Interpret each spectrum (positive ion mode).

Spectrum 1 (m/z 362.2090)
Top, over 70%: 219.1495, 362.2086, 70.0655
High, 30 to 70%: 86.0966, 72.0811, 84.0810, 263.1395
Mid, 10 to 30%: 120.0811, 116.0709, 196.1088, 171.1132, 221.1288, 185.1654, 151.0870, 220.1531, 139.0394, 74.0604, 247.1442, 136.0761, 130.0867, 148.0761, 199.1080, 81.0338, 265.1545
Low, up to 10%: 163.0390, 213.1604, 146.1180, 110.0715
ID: Ion C19H28N3O4+, likely [M+H]+ of C19H27N3O4; structure open. Estimated probability 0.78. RT 2.3 min.
Assigned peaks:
- 362.2086 C19H28N3O4+ precursor
- 265.1545 C14H21N2O3+ (loss of C5H7NO)
- 263.1395 C14H19N2O3+ (loss of C5H9NO)
- 247.1442 C14H19N2O2+ (loss of C5H9NO2)
- 221.1288 C12H17N2O2+ (loss of C7H11NO2)
- 219.1495 C13H19N2O+ (loss of C6H9NO3)
- 213.1604 C11H21N2O2+ (loss of C8H7NO2)
- 199.1080 C9H15N2O3+ (loss of C10H13NO)
- 196.1088 C9H14N3O2+ (loss of C10H14O2)
- 185.1654 C10H21N2O+ (loss of C9H7NO3)
- 171.1132 C8H15N2O2+ (loss of C11H13NO2)
- 163.0390 C9H7O3+ (loss of C10H21N3O)
- 151.0870 C8H11N2O+
- 148.0761 C9H10NO+
- 146.1180 C7H16NO2+
- 139.0394 C7H7O3+
- 136.0761 C8H10NO+
- 130.0867 C6H12NO2+
- 120.0811 C8H10N+
- 116.0709 C5H10NO2+
- 110.0715 C5H8N3+
- 86.0966 C5H12N+
- 84.0810 C5H10N+
- 81.0338 C5H5O+
- 74.0604 C3H8NO+
- 72.0811 C4H10N+
- 70.0655 C4H8N+
Structure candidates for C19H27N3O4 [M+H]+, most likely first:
- Val-Phe-Pro, CC(C)C(N)C(=O)NC(Cc1ccccc1)C(=O)N1CCCC1C(=O)O 33%
- something else 67%

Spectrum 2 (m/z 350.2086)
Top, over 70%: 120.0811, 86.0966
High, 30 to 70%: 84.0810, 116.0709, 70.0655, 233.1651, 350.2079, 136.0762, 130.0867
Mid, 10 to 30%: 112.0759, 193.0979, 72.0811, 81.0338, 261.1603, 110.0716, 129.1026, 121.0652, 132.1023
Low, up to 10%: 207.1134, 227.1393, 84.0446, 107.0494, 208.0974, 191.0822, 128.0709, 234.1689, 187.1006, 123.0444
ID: Ion C18H28N3O4+, likely [M+H]+ of C18H27N3O4; structure open. This scan alone may not settle the call. Estimated probability 0.77. RT 2.4 min.
Assigned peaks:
- 350.2079 C18H28N3O4+ precursor
- 261.1603 C15H21N2O2+ (loss of C3H7NO2)
- 233.1651 C14H21N2O+ (loss of C4H7NO3)
- 227.1393 C11H19N2O3+ (loss of C7H9NO)
- 208.0974 C11H14NO3+ (loss of C7H14N2O)
- 207.1134 C11H15N2O2+ (loss of C7H13NO2)
- 193.0979 C10H13N2O2+ (loss of C8H15NO2)
- 191.0822 C10H11N2O2+ (loss of C8H17NO2)
- 136.0762 C8H10NO+
- 132.1023 C6H14NO2+
- 130.0867 C6H12NO2+
- 129.1026 C6H13N2O+
- 128.0709 C6H10NO2+
- 123.0444 C7H7O2+
- 121.0652 C8H9O+
- 120.0811 C8H10N+
- 116.0709 C5H10NO2+
- 112.0759 C6H10NO+
- 110.0716 C5H8N3+
- 107.0494 C7H7O+
- 86.0966 C5H12N+
- 84.0810 C5H10N+
- 84.0446 C4H6NO+
- 81.0338 C5H5O+
- 72.0811 C4H10N+
- 70.0655 C4H8N+

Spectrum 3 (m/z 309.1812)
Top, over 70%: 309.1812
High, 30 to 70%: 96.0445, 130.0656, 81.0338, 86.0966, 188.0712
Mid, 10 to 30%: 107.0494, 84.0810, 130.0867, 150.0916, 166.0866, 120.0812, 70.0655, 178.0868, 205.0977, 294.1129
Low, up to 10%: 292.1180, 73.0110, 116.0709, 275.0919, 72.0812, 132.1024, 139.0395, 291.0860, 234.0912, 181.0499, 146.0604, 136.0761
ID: Ion C16H25N2O4+, likely [M+H]+ of C16H24N2O4; structure open. Estimated probability 0.74. RT 2.6 min.
Assigned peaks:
- 309.1812 C16H25N2O4+ precursor
- 205.0977 C11H13N2O2+ (loss of C5H12O2)
- 181.0499 C9H9O4+ (loss of C7H16N2)
- 178.0868 C10H12NO2+ (loss of C6H13NO2)
- 166.0866 C9H12NO2+ (loss of C7H13NO2)
- 150.0916 C9H12NO+ (loss of C7H13NO3)
- 146.0604 C9H8NO+ (loss of C7H17NO3)
- 139.0395 C7H7O3+ (loss of C9H18N2O)
- 136.0761 C8H10NO+ (loss of C8H15NO3)
- 132.1024 C6H14NO2+ (loss of C10H11NO2)
- 130.0867 C6H12NO2+ (loss of C10H13NO2)
- 130.0656 C9H8N+ (loss of C7H17NO4)
- 120.0812 C8H10N+ (loss of C8H15NO4)
- 116.0709 C5H10NO2+ (loss of C11H15NO2)
- 107.0494 C7H7O+
- 96.0445 C5H6NO+
- 86.0966 C5H12N+
- 84.0810 C5H10N+
- 81.0338 C5H5O+
- 72.0812 C4H10N+
- 70.0655 C4H8N+

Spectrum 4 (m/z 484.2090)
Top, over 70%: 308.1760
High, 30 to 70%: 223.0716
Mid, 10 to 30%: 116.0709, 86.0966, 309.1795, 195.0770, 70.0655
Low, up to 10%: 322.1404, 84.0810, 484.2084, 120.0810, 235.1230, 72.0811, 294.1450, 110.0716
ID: Tentative composition C25H30N3O7+. Estimated probability 0.53. RT 2.6 min.
Assigned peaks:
- 484.2084 C25H30N3O7+ precursor
- 322.1404 C15H20N3O5+ (loss of C10H10O2)
- 308.1760 C19H22N3O+ (loss of C6H8O6)
- 294.1450 C14H20N3O4+ (loss of C11H10O3)
- 235.1230 C16H15N2+
- 223.0716 C10H11N2O4+
- 195.0770 C9H11N2O3+
- 120.0810 C8H10N+
- 116.0709 C5H10NO2+
- 86.0966 C5H12N+
- 84.0810 C5H10N+
- 72.0811 C4H10N+
- 70.0655 C4H8N+

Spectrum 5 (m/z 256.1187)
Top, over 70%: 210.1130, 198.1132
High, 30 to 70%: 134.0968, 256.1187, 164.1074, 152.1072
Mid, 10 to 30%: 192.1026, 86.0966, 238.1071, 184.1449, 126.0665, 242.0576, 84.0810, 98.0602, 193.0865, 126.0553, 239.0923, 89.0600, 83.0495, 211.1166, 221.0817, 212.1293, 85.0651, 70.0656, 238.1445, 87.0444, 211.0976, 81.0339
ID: Ion C12H18NO5+, likely [M+H]+ of C12H17NO5; structure open. Likely class: Carboxylic acids and derivatives. This scan alone may not settle the call. Estimated probability 0.73. RT 2.6 min.
Assigned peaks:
- 256.1187 C12H18NO5+ precursor
- 239.0923 C12H15O5+ (loss of NH3)
- 238.1071 C12H16NO4+ (loss of H2O)
- 221.0817 C12H13O4+ (loss of H2O + NH3)
- 212.1293 C11H18NO3+ (loss of CO2)
- 211.0976 C11H15O4+ (loss of CH3NO)
- 210.1130 C11H16NO3+ (loss of CH2O2)
- 198.1132 C10H16NO3+ (loss of C2H2O2)
- 193.0865 C11H13O3+ (loss of CH5NO2)
- 192.1026 C11H14NO2+ (loss of CH2O2 + H2O)
- 164.1074 C10H14NO+ (loss of C2H4O4)
- 152.1072 C9H14NO+ (loss of C3H4O4)
- 134.0968 C9H12N+ (loss of C3H6O5)
- 126.0553 C6H8NO2+ (loss of C6H10O3)
- 98.0602 C5H8NO+ (loss of C7H10O4)
- 89.0600 C4H9O2+ (loss of C8H9NO3)
- 87.0444 C4H7O2+ (loss of C8H11NO3)
- 86.0966 C5H12N+ (loss of C7H6O5)
- 85.0651 C5H9O+ (loss of C7H9NO4)
- 84.0810 C5H10N+ (loss of C7H8O5)
- 83.0495 C5H7O+ (loss of C7H11NO4)
- 81.0339 C5H5O+ (loss of C7H13NO4)
- 70.0656 C4H8N+ (loss of C8H10O5)

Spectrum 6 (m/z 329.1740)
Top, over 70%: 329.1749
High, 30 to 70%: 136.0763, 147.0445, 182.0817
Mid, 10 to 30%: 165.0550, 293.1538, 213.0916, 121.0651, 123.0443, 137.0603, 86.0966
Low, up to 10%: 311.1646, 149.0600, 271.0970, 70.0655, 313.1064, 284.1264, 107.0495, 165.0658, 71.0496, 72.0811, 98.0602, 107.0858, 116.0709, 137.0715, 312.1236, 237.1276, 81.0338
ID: Precursor loses H2O to 311.1646, 2 H2O to 293.1538. Fragments with one fitting formula: 137.0715 C7H9N2O+, 137.0603 C8H9O2+, 136.0763 C8H10NO+, 123.0443 C7H7O2+, 121.0651 C8H9O+, 116.0709 C5H10NO2+, 107.0858 C8H11+, 107.0495 C7H7O+, 98.0602 C5H8NO+, 86.0966 C5H12N+, 81.0338 C5H5O+, 72.0811 C4H10N+, 71.0496 C4H7O+, 70.0655 C4H8N+. Commonly read as 136.0763 (tyrosine immonium), 86.0966 (leucine or isoleucine immonium), though other structures fit. No confident formula. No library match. RT 3.0 min.

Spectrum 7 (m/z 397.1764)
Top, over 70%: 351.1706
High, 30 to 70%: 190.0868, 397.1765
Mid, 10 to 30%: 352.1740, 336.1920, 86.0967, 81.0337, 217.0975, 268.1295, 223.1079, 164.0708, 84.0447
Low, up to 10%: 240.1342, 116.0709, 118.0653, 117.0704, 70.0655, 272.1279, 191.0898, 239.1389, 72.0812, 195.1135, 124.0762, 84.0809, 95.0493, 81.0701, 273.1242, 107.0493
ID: [M+H]+ of C22H24N2O5; probably Benazeprilat, O=C(O)CN1C(=O)C(NC(CCc2ccccc2)C(=O)O)CCc2ccccc21 or a near isomer. Likely class: Carboxylic acids and derivatives. Estimated probability 0.80. RT 3.3 min.
Assigned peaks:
- 397.1765 C22H25N2O5+ precursor
- 351.1706 C21H23N2O3+ (loss of CH2O2)
- 273.1242 C15H17N2O3+ (loss of C7H8O2)
- 272.1279 C16H18NO3+ (loss of C6H7NO2)
- 239.1389 C12H19N2O3+ (loss of C10H6O2)
- 223.1079 C11H15N2O3+ (loss of C11H10O2)
- 217.0975 C12H13N2O2+ (loss of C10H12O3)
- 195.1135 C10H15N2O2+
- 190.0868 C11H12NO2+
- 164.0708 C9H10NO2+
- 124.0762 C7H10NO+
- 118.0653 C8H8N+
- 117.0704 C9H9+
- 116.0709 C5H10NO2+
- 107.0493 C7H7O+
- 95.0493 C6H7O+
- 86.0967 C5H12N+
- 84.0809 C5H10N+
- 84.0447 C4H6NO+
- 81.0701 C6H9+
- 81.0337 C5H5O+
- 72.0812 C4H10N+
- 70.0655 C4H8N+
Structure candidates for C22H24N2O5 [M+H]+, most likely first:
- Benazeprilat, O=C(O)CN1C(=O)C(NC(CCc2ccccc2)C(=O)O)CCc2ccccc21 80%
- CC(C(=O)O)N1C(=O)C(NC(CCc2ccccc2)C(=O)O)Cc2ccccc21 5%
- CC1(NC(CCc2ccccc2)C(=O)O)Cc2ccccc2N(CC(=O)O)C1=O 5%
- O=C(O)CN1Cc2ccccc2CC(NC(CCc2ccccc2)C(=O)O)C1=O 5%
- something else 5%

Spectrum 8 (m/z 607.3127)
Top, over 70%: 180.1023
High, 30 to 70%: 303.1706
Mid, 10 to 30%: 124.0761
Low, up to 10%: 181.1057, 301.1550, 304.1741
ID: Tentative composition C33H43N4O7+. Likely class: Tetrapyrroles and derivatives. Estimated probability 0.89. RT 3.5 min.
Assigned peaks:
- 303.1706 C17H23N2O3+
- 301.1550 C17H21N2O3+
- 180.1023 C10H14NO2+
- 124.0761 C7H10NO+

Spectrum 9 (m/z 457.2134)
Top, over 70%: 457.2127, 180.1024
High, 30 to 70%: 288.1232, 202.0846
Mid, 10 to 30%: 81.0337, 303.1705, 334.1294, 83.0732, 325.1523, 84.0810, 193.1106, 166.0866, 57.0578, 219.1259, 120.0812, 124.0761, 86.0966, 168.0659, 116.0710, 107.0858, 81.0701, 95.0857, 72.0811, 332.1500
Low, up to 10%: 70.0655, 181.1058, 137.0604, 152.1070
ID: Fragments with one fitting formula: 168.0659 C8H10NO3+, 137.0604 C8H9O2+, 124.0761 C7H10NO+, 120.0812 C8H10N+, 116.0710 C5H10NO2+, 107.0858 C8H11+, 95.0857 C7H11+, 86.0966 C5H12N+, 84.0810 C5H10N+, 81.0701 C6H9+, 81.0337 C5H5O+, 72.0811 C4H10N+, 70.0655 C4H8N+. Commonly read as 120.0812 (phenylalanine immonium), 86.0966 (leucine or isoleucine immonium), 84.0810 (lysine or pipecolate immonium), though other structures fit. No confident formula. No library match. RT 3.6 min.

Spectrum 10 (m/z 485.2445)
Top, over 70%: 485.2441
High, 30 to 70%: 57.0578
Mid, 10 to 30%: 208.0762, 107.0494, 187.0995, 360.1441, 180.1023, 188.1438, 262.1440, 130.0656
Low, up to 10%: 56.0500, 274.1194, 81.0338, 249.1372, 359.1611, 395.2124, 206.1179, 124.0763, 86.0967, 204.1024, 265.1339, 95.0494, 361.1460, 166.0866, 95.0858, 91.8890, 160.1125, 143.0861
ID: Fragments with one fitting formula: 160.1125 C11H14N+, 143.0861 C11H11+, 130.0656 C9H8N+, 124.0763 C7H10NO+, 107.0494 C7H7O+, 95.0858 C7H11+, 95.0494 C6H7O+, 86.0967 C5H12N+, 81.0338 C5H5O+, 56.0500 C3H6N+. Commonly read as 130.0656 (indole methylene), though other structures fit. Candidate ion formulas, none certain: C30H33N2O4+ (90% of fragment height); C27H34FN2O5+ (94% of fragment height). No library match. RT 3.6 min.

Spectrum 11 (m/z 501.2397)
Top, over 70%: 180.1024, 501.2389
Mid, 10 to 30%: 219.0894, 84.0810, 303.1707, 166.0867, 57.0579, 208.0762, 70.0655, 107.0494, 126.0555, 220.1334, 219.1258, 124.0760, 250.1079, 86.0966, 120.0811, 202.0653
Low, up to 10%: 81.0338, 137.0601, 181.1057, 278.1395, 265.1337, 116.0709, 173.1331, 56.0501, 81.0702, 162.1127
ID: Fragments with one fitting formula: 173.1331 C13H17+, 162.1127 C7H16NO3+, 126.0555 C6H8NO2+, 124.0760 C7H10NO+, 120.0811 C8H10N+, 116.0709 C5H10NO2+, 107.0494 C7H7O+, 86.0966 C5H12N+, 84.0810 C5H10N+, 81.0702 C6H9+, 81.0338 C5H5O+, 70.0655 C4H8N+, 56.0501 C3H6N+. Commonly read as 84.0810 (lysine or pipecolate immonium), though other structures fit. Candidate ion formulas, none certain: C30H33N2O5+ (96% of fragment height). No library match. RT 3.6 min.

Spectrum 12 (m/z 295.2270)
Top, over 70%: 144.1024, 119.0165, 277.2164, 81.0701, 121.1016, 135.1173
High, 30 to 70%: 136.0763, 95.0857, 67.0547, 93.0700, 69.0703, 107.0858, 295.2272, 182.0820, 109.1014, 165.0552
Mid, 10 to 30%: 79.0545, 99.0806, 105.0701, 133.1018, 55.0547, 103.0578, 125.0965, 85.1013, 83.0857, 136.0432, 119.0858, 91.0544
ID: The ion is C18H31O3+. Estimated probability 1.00. RT 3.7 min.
Assigned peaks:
- 295.2272 C18H31O3+ precursor
- 277.2164 C18H29O2+ (loss of H2O)
- 135.1173 C10H15+ (loss of C8H16O3)
- 133.1018 C10H13+ (loss of C8H18O3)
- 125.0965 C8H13O+ (loss of C10H18O2)
- 121.1016 C9H13+ (loss of C9H18O3)
- 119.0858 C9H11+ (loss of C9H20O3)
- 109.1014 C8H13+ (loss of C10H18O3)
- 107.0858 C8H11+ (loss of C10H20O3)
- 105.0701 C8H9+ (loss of C10H22O3)
- 99.0806 C6H11O+ (loss of C12H20O2)
- 95.0857 C7H11+
- 93.0700 C7H9+
- 91.0544 C7H7+
- 85.1013 C6H13+
- 83.0857 C6H11+
- 81.0701 C6H9+
- 79.0545 C6H7+
- 69.0703 C5H9+
- 67.0547 C5H7+
- 55.0547 C4H7+

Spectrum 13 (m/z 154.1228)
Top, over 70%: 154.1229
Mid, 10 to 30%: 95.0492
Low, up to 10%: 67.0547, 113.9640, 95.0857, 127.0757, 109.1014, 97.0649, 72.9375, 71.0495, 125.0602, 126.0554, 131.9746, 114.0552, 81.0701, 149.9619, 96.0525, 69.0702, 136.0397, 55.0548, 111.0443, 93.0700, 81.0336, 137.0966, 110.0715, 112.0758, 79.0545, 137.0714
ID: Tentative composition C9H16NO+. Estimated probability 0.80. RT 3.9 min.
Assigned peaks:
- 154.1229 C9H16NO+ precursor
- 109.1014 C8H13+ (loss of CH3NO)
- 97.0649 C6H9O+ (loss of C3H7N)
- 95.0857 C7H11+ (loss of C2H5NO)
- 95.0492 C6H7O+ (loss of C3H9N)
- 93.0700 C7H9+ (loss of C2H7NO)
- 81.0701 C6H9+ (loss of C3H7NO)
- 71.0495 C4H7O+ (loss of C5H9N)
- 69.0702 C5H9+ (loss of C4H7NO)
- 67.0547 C5H7+ (loss of C4H9NO)
- 55.0548 C4H7+ (loss of C5H9NO)

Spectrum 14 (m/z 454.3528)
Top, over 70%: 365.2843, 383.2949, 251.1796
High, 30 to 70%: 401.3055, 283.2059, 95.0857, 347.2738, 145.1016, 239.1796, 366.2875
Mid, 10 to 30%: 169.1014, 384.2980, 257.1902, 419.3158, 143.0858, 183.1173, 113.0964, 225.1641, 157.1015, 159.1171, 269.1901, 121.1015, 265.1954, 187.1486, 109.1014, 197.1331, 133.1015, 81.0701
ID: Ion C26H48NO5+, likely [M+NH4]+ of C26H44O5; structure open. Likely class: Steroids and steroid derivatives. Estimated probability 0.90. RT 3.9 min.
Assigned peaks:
- 419.3158 C26H43O4+ (loss of H2O + NH3)
- 401.3055 C26H41O3+ (loss of 2 H2O + NH3)
- 383.2949 C26H39O2+ (loss of H9NO3)
- 365.2843 C26H37O+ (loss of H11NO4)
- 239.1796 C18H23+
- 225.1641 C17H21+
- 197.1331 C15H17+
- 187.1486 C14H19+
- 183.1173 C14H15+
- 169.1014 C13H13+
- 159.1171 C12H15+
- 157.1015 C12H13+
- 145.1016 C11H13+
- 143.0858 C11H11+
- 133.1015 C10H13+
- 121.1015 C9H13+
- 113.0964 C7H13O+
- 109.1014 C8H13+
- 95.0857 C7H11+
- 81.0701 C6H9+

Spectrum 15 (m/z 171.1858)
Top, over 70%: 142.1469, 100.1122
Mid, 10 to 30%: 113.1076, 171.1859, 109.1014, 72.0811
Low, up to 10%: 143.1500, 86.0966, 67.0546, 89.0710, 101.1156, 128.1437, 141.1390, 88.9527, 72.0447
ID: Ion C10H23N2+, likely [M+H]+ of C10H22N2; structure open. Estimated probability 0.87. RT 3.9 min.
Assigned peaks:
- 171.1859 C10H23N2+ precursor
- 113.1076 C6H13N2+ (loss of C4H10)
- 100.1122 C6H14N+ (loss of C4H9N)
- 86.0966 C5H12N+ (loss of C5H11N)
- 72.0811 C4H10N+ (loss of C6H13N)
- 67.0546 C5H7+ (loss of C5H16N2)
Structure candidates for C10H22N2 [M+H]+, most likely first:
- N,N,N',N'-tetraethylethene-1,2-diamine, CCN(C=CN(CC)CC)CC 17%
- something else 83%

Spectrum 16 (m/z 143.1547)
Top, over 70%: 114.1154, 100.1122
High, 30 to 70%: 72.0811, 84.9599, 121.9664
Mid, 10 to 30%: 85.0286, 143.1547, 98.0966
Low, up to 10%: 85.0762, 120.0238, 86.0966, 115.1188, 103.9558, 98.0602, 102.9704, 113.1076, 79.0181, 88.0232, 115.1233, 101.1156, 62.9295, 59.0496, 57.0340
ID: Ion C8H19N2+, likely [M+H]+ of C8H18N2; structure open. Estimated probability 0.82. RT 4.0 min.
Assigned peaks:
- 143.1547 C8H19N2+ precursor
- 115.1233 C6H15N2+ (loss of C2H4)
- 113.1076 C6H13N2+ (loss of C2H6)
- 100.1122 C6H14N+ (loss of C2H5N)
- 98.0966 C6H12N+ (loss of C2H7N)
- 86.0966 C5H12N+ (loss of C3H7N)
- 85.0762 C4H9N2+ (loss of C4H10)
- 72.0811 C4H10N+ (loss of C4H9N)

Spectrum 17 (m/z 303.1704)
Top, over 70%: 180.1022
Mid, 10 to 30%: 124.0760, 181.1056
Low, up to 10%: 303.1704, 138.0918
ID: Tentative composition C17H23N2O3+. Estimated probability 0.53. RT 4.2 min.
Assigned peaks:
- 303.1704 C17H23N2O3+ precursor
- 180.1022 C10H14NO2+ (loss of C7H9NO)
- 124.0760 C7H10NO+ (loss of C10H13NO2)

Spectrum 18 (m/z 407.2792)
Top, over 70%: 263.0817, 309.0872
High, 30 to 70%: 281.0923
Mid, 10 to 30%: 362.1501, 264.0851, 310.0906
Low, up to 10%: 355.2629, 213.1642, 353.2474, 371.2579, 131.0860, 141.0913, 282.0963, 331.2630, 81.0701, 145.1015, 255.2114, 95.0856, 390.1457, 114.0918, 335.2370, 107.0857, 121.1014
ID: The ion is C24H39O5+. This scan alone may not settle the call. Some main peaks are unassigned, so the spectrum may be mixed. RT 4.2 min.

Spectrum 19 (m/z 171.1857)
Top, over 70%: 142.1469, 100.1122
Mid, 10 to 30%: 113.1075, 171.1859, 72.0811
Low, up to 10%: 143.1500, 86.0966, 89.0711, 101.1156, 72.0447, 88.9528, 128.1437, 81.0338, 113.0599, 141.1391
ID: Ion C10H23N2+, likely [M+H]+ of C10H22N2; structure open. Estimated probability 0.87. RT 4.4 min.
Assigned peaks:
- 171.1859 C10H23N2+ precursor
- 113.1075 C6H13N2+ (loss of C4H10)
- 100.1122 C6H14N+ (loss of C4H9N)
- 86.0966 C5H12N+ (loss of C5H11N)
- 72.0811 C4H10N+ (loss of C6H13N)
Structure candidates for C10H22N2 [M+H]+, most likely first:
- N,N,N',N'-tetraethylethene-1,2-diamine, CCN(C=CN(CC)CC)CC 17%
- something else 83%

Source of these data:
Source: Homo sapiens
Acquired on: Q Exactive
Preparation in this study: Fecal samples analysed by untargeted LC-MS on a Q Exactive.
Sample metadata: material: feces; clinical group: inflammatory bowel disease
Project: IBD Stool Samples Metabolomics
MassIVE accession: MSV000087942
